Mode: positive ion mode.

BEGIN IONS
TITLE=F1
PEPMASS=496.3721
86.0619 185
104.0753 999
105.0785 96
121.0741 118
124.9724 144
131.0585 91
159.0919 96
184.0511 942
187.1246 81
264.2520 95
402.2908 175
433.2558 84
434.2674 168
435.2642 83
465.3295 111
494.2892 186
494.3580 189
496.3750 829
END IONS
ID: Mass differences fit CH5N to 465.3295. No formula scored well. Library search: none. Observed at 6.0 min.

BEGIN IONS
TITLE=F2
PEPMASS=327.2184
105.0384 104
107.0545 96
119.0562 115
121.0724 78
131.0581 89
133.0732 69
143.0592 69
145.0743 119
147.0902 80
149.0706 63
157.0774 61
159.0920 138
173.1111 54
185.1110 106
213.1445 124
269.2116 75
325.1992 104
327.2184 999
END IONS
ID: No formula scored well. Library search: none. Observed at 6.1 min.

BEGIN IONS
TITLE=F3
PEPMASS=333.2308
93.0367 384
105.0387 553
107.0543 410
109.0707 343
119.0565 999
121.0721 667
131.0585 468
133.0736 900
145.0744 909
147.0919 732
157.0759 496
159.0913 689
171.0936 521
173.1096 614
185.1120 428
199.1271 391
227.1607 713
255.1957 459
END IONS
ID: No formula scored well. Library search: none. Observed at 6.1 min.

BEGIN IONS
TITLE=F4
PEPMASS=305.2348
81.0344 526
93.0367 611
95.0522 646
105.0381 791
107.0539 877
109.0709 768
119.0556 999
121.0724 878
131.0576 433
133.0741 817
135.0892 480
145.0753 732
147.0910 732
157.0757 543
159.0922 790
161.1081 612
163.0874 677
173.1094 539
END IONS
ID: No formula scored well. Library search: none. Observed at 6.1 min.

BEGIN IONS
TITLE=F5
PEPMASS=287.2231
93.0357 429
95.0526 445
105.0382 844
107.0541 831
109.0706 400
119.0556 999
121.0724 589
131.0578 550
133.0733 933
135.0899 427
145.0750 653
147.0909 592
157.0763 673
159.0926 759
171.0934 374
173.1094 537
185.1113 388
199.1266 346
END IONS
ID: No formula scored well. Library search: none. Observed at 6.2 min.

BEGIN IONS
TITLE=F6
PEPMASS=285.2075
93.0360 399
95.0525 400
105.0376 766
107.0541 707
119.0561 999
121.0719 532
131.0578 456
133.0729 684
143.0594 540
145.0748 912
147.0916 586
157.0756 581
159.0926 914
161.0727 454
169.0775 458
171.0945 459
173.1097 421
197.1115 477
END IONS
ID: No formula scored well. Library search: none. Observed at 6.2 min.

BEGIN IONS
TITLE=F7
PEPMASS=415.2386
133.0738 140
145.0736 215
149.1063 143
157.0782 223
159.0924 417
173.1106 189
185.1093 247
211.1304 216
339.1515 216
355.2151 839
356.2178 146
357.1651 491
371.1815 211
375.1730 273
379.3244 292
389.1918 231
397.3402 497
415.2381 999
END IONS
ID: No formula scored well. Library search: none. Observed at 6.2 min.

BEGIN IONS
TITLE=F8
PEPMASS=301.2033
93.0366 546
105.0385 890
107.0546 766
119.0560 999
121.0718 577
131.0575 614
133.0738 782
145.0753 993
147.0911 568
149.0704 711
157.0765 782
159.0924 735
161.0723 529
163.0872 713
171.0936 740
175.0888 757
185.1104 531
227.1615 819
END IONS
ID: No formula scored well. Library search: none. Observed at 6.2 min.

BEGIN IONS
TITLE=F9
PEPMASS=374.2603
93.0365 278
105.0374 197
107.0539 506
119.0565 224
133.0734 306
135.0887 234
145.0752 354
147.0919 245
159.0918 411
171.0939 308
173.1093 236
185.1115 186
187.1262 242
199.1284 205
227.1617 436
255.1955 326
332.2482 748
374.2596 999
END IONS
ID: Mass differences fit C2H2O to 332.2482. No formula scored well. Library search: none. Observed at 6.3 min.

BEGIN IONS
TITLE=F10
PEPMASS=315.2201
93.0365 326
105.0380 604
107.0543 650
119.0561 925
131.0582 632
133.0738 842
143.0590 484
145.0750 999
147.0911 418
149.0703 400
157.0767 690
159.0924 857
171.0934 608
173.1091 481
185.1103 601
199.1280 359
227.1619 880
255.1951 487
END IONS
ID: No formula scored well. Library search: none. Observed at 6.3 min.

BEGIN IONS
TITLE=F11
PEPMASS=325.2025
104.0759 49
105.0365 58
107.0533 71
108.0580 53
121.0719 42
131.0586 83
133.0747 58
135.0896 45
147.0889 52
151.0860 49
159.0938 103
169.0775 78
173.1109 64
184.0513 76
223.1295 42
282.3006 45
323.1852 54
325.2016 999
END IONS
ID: No formula scored well. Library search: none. Observed at 6.4 min.

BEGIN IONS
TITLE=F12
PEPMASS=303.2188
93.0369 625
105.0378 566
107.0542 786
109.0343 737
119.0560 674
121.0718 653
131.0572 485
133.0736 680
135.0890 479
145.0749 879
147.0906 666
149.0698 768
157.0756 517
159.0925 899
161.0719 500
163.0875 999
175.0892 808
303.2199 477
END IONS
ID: No formula scored well. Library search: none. Observed at 6.4 min.

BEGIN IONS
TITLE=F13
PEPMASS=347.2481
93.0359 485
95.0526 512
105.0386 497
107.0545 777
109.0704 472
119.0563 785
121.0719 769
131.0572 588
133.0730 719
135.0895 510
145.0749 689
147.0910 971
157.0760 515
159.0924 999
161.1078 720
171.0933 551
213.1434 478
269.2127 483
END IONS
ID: Low-mass fragments fit 161.1078 C10H13N2+. No formula scored well. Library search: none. Observed at 6.6 min.

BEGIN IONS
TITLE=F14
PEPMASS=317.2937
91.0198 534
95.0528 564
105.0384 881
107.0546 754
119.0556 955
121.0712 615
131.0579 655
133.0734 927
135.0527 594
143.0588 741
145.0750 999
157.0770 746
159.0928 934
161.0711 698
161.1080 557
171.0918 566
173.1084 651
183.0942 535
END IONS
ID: No formula scored well. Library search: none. Observed at 6.6 min.

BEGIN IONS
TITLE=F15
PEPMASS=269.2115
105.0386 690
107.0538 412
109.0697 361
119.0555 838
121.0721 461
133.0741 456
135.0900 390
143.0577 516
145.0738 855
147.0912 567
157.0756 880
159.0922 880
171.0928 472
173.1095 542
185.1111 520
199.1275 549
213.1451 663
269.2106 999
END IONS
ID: No formula scored well. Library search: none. Observed at 6.6 min.

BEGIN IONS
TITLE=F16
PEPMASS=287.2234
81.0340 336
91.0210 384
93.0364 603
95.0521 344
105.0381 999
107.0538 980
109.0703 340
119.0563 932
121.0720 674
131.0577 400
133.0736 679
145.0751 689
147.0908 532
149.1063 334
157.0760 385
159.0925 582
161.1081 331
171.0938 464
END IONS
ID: Low-mass fragments fit 81.0340 C5H5O+. No formula scored well. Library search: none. Observed at 6.7 min.

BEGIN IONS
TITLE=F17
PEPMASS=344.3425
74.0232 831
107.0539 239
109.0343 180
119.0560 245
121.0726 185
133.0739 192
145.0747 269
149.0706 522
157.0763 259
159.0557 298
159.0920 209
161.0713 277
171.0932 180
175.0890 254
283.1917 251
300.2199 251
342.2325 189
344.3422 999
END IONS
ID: Low-mass fragments fit 74.0232 C2H4NO2+. No formula scored well. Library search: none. Observed at 6.8 min.

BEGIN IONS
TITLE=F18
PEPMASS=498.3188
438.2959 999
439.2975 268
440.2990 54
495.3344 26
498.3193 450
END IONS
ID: Mass differences fit C2H4O2 to 438.2959. Tentative formulas, best first: C25H44N3O7+ (score 0.12, explains 51%). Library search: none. Observed at 6.8 min.

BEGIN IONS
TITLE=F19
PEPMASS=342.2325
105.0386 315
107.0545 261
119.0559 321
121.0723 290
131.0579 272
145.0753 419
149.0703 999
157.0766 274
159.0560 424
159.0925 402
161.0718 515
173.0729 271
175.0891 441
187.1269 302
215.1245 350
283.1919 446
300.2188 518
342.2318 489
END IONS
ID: No formula scored well. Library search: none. Observed at 6.8 min.

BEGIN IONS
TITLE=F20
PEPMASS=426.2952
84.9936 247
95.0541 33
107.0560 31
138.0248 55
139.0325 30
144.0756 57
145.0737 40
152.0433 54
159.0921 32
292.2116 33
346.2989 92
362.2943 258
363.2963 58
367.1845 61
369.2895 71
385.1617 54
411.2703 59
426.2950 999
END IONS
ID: No formula scored well. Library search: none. Observed at 6.8 min.

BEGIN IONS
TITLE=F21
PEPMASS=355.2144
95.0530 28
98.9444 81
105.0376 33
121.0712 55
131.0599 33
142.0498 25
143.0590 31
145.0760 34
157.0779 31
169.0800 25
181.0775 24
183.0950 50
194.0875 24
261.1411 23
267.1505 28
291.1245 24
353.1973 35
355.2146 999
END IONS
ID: Low-mass fragments fit 145.0760 C9H9N2+, 142.0498 C6H8NO3+. No formula scored well. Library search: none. Observed at 6.8 min.

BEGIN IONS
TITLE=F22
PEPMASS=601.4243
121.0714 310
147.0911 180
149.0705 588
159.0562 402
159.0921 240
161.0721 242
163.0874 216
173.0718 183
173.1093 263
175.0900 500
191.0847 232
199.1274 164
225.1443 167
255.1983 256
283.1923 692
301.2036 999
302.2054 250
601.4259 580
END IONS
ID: No formula scored well. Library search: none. Observed at 6.8 min.

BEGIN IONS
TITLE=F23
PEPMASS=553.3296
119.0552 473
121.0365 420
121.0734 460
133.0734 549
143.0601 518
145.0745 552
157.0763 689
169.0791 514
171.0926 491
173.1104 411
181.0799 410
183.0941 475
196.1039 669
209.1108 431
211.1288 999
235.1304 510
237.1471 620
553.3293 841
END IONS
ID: Low-mass fragments fit 143.0601 C9H7N2+. No formula scored well. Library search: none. Observed at 6.9 min.

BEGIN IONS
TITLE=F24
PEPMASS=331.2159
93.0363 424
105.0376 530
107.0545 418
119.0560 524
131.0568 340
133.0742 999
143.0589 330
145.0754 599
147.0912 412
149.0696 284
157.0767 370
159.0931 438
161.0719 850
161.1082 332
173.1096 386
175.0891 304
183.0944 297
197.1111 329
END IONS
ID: Low-mass fragments fit 145.0754 C9H9N2+. No formula scored well. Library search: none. Observed at 7.0 min.

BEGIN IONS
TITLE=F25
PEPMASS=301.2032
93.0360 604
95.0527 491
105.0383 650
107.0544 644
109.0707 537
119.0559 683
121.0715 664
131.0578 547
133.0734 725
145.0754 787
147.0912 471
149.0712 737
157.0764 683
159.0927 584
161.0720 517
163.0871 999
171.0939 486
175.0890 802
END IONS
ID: No formula scored well. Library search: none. Observed at 7.0 min.

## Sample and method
Organism or sample type: Sarcophyton glaucum
Acquired on: maXis
Study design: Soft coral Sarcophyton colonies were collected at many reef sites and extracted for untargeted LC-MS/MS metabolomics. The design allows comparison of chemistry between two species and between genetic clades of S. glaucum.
This injection: genotype: clade D; latitude and longitude as deposited: 7.21 N, 134.38 E; method: C18 reverse phase, ESI positive, maXis; extract: dichloromethane-methanol (1:1); material: soft coral tissue, dried
Title: Sarcophyton coral samples from Palau
